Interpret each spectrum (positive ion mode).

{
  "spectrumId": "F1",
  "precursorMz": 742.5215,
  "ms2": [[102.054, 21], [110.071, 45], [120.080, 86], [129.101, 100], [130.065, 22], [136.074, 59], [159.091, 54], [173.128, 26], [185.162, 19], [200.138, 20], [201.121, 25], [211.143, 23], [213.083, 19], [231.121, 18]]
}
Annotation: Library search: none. No confident formula. By mass alone: 130.065 C9H8N+, 102.054 C4H8NO2+. Observed at 433 s.

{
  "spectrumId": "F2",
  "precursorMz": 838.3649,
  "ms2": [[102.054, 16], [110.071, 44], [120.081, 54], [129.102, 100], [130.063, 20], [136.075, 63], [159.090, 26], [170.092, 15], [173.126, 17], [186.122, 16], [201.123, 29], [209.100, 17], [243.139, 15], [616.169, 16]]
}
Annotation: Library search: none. No confident formula. By mass alone: 102.054 C4H8NO2+. Observed at 459 s.

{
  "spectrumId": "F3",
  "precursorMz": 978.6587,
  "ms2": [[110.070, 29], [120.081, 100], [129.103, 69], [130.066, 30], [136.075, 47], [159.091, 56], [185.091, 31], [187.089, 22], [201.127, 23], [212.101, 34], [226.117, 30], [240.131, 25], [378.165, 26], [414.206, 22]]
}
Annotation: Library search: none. No confident formula. By mass alone: 159.091 C10H11N2+, 130.066 C9H8N+. Observed at 481 s.

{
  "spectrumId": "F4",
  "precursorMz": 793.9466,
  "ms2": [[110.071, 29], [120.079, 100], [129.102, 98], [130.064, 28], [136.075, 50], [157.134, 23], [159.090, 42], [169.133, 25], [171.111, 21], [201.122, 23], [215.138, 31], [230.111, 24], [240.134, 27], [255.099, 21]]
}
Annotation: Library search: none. No confident formula. Observed at 474 s.

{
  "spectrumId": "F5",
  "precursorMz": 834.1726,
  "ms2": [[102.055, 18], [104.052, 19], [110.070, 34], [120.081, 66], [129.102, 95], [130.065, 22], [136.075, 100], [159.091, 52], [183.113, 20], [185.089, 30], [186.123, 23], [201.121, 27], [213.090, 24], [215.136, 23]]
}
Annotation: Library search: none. No confident formula. By mass alone: 159.091 C10H11N2+, 130.065 C9H8N+, 102.055 C4H8NO2+. Observed at 456 s.

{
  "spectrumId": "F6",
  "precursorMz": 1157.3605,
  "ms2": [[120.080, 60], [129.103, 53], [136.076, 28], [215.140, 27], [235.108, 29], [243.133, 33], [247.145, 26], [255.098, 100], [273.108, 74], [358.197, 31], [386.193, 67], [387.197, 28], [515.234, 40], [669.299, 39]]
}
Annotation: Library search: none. No confident formula. Observed at 467 s.

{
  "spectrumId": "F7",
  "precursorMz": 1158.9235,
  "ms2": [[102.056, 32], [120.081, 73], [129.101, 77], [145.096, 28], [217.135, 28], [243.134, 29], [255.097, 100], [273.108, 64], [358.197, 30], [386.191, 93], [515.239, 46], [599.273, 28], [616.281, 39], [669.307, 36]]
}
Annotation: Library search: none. No confident formula. By mass alone: 145.096 C6H13N2O2+, 102.056 C4H8NO2+. Observed at 466 s.

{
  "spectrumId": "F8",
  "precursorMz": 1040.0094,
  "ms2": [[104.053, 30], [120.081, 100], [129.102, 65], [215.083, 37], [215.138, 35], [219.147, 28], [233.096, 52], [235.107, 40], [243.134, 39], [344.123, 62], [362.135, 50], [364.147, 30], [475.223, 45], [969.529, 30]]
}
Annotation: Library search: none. No confident formula. Observed at 456 s.

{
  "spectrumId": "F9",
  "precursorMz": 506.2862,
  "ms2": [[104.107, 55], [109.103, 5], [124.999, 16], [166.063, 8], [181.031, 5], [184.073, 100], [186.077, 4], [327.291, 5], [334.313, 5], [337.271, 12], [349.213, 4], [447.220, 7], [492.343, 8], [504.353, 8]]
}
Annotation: Tentative composition C24H45NO8P+. Another ion of the same compound would help confirm this. Estimated probability 0.64. Observed at 544 s.
Peak formulas, by exact mass: m/z 104.107 C5H14NO+; m/z 124.999 C2H6O4P+; m/z 166.063 C5H13NO3P+; m/z 184.073 C5H15NO4P+; m/z 334.313 C22H40NO+; m/z 337.271 C21H37O3+; m/z 349.213 C17H34O5P+

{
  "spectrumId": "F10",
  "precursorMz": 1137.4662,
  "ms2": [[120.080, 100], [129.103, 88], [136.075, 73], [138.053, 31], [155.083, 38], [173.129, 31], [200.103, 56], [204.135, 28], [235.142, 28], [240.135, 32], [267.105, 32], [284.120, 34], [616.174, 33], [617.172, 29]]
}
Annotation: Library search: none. No confident formula. Observed at 455 s.

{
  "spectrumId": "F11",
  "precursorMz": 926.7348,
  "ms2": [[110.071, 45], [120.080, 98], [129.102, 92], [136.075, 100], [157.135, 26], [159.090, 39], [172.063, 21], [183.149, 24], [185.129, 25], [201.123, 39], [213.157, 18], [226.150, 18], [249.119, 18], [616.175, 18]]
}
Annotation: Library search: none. No confident formula. Observed at 453 s.

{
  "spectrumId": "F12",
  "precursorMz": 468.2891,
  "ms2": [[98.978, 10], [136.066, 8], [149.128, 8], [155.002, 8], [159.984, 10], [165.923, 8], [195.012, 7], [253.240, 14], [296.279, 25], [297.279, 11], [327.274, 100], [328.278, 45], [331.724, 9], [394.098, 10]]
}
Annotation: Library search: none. Ranked ion formulas (unconfirmed): C22H47NO5PS+, score 0.11. By mass alone: 149.128 C6H17N2O2+. Observed at 541 s.

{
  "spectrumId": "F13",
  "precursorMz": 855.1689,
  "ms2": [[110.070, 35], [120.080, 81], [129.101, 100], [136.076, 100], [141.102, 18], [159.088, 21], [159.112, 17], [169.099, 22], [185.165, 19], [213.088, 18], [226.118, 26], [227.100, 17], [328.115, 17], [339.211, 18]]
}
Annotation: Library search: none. No confident formula. Observed at 462 s.

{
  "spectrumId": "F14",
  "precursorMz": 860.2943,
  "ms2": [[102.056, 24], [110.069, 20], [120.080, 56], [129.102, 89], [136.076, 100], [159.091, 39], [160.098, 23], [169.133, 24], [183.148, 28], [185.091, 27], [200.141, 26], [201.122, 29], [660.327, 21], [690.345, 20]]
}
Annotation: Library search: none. No confident formula. By mass alone: 102.056 C4H8NO2+. Observed at 497 s.

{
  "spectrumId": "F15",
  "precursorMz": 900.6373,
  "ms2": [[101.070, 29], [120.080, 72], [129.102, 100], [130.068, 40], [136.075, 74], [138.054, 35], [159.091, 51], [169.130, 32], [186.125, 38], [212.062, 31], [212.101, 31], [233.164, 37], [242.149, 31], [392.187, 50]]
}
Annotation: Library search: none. No confident formula. By mass alone: 101.070 C4H9N2O+. Observed at 489 s.

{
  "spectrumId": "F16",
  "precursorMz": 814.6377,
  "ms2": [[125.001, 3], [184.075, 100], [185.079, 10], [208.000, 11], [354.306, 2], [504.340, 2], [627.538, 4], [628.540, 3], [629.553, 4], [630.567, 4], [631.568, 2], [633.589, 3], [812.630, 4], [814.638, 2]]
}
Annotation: Tentative composition C45H89N3O7P+. Estimated probability 0.59. Observed at 779 s.
Peak formulas, by exact mass: m/z 184.075 C12H10NO+; m/z 814.638 C45H89N3O7P+ precursor

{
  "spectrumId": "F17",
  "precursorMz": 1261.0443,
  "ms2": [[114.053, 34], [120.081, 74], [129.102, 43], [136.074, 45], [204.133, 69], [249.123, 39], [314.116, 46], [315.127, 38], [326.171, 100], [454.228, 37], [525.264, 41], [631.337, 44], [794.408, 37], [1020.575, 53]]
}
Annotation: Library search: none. No confident formula. Observed at 453 s.

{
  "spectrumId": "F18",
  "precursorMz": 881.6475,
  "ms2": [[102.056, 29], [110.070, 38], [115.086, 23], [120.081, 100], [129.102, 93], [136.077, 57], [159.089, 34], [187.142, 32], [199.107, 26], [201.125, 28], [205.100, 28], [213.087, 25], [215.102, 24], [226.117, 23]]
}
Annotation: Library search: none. No confident formula. By mass alone: 136.077 C8H10NO+, 115.086 C5H11N2O+, 102.056 C4H8NO2+. Observed at 457 s.

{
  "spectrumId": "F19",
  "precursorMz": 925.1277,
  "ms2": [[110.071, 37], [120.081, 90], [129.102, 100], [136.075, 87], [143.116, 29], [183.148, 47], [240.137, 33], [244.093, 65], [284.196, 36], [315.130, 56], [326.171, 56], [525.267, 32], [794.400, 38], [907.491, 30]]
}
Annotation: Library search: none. No confident formula. Observed at 440 s.

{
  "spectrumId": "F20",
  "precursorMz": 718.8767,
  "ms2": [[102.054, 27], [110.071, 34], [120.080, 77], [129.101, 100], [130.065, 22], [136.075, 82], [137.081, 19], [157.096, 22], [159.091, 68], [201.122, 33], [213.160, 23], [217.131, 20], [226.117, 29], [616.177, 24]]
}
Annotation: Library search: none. No confident formula. By mass alone: 130.065 C9H8N+, 102.054 C4H8NO2+. Observed at 435 s.

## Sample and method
Sample origin: Homo sapiens
Mass spectrometer: maXis
Preparation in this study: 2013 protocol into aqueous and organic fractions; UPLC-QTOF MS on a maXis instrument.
Material: gastrointestinal mucosal biopsy or stool
Method: aqueous extract, maXis
Title: Human dataset
Accession: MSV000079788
